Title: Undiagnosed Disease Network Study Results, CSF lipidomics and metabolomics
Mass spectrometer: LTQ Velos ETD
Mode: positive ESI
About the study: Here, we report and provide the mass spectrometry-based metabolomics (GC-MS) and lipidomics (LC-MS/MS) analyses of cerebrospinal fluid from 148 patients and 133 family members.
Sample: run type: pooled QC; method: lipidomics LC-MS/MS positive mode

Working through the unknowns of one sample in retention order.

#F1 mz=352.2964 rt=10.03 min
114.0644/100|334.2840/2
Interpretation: Tentative composition C20H38N3O2+. Much of the strong signal is not assigned to this ion.

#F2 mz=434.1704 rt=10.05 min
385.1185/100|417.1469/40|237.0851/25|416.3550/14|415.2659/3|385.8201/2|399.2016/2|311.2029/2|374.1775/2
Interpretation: Candidate ion formulas, none certain: C24H24N3O5+ (score 0.46, explains 50%).

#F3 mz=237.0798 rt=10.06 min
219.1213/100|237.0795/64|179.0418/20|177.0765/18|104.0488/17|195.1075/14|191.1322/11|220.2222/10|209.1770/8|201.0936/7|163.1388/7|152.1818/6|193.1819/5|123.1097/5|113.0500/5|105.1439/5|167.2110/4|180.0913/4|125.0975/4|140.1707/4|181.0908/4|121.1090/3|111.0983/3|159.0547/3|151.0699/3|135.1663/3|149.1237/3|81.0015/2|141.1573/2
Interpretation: Tentative composition C12H14ClN2O+. A better scan would help confirm this.

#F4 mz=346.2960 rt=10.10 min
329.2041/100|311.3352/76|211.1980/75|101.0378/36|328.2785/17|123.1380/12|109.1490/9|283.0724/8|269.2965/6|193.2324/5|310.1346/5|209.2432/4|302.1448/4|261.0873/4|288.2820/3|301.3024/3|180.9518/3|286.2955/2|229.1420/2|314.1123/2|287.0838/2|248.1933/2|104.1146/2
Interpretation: Tentative composition C19H40NO4+. A better scan would help confirm this. Much of the strong signal is not assigned to this ion.

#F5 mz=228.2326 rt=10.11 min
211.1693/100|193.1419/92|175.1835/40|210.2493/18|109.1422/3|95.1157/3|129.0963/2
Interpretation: Tentative composition C14H30NO+. A better scan would help confirm this. Much of the strong signal is not assigned to this ion.

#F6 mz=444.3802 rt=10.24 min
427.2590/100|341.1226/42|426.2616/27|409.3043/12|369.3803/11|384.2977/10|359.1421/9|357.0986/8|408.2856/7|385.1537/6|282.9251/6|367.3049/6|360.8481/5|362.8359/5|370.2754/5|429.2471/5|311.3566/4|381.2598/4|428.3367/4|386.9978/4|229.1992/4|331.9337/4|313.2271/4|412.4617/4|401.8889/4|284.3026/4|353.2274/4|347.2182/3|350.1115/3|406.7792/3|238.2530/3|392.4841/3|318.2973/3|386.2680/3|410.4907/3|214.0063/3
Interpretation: Likely siloxane background ion. A better scan would help confirm this. Confidence 0.93.

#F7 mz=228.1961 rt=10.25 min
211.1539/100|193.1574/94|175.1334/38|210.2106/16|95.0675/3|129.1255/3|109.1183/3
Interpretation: Composition C13H26NO2+; not identified further. A better scan would help confirm this. Much of the strong signal is not assigned to this ion.

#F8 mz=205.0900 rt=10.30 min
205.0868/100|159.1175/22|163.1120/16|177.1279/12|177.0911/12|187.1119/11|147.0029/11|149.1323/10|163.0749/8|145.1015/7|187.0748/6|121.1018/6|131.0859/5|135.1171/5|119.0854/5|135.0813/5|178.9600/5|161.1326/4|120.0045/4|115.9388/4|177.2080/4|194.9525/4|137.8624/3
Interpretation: Unknown.

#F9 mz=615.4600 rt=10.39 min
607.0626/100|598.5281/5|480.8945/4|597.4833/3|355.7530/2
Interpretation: Tentative composition C36H64NaO6+. Much of the strong signal is not assigned to this ion.

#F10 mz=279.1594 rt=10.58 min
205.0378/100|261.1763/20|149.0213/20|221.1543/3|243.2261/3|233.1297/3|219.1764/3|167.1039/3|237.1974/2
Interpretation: Composition C16H23O4+; not identified further. A better scan would help confirm this. Much of the strong signal is not assigned to this ion.

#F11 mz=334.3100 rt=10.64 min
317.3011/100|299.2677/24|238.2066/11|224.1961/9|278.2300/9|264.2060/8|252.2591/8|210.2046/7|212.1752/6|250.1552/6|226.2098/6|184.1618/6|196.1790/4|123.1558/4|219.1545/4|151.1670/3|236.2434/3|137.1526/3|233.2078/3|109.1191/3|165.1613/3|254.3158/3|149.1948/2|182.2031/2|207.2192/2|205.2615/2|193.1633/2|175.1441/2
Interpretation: Tentative composition C22H40NO+. A better scan would help confirm this. Much of the strong signal is not assigned to this ion.

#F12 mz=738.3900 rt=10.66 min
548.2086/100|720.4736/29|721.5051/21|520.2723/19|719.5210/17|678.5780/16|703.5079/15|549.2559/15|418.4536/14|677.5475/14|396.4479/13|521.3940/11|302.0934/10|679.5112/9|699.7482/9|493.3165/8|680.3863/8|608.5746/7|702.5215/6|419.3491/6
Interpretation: Tentative composition C42H57KN3O6+. Another ion of the same compound would help confirm this.

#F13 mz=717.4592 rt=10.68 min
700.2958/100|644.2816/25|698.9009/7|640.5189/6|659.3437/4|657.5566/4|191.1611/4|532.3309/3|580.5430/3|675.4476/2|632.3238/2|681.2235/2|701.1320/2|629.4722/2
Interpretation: Tentative composition C42H61N4O6+. A better scan would help confirm this. Much of the strong signal is not assigned to this ion.

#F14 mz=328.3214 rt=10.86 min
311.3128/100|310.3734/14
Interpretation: Composition C20H42NO2+; not identified further. Much of the strong signal is not assigned to this ion.

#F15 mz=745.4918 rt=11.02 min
219.1183/100 <C17H15+>|728.4517/42|672.2807/13|727.5566/10|203.1899/6|689.3555/3|685.4442/2|616.3852/2
Interpretation: C44H65N4O6+; most likely C44H61N3O6 as [M+NH4]+. No structure assigned. Another ion of the same compound would help confirm this. Confidence 0.74.
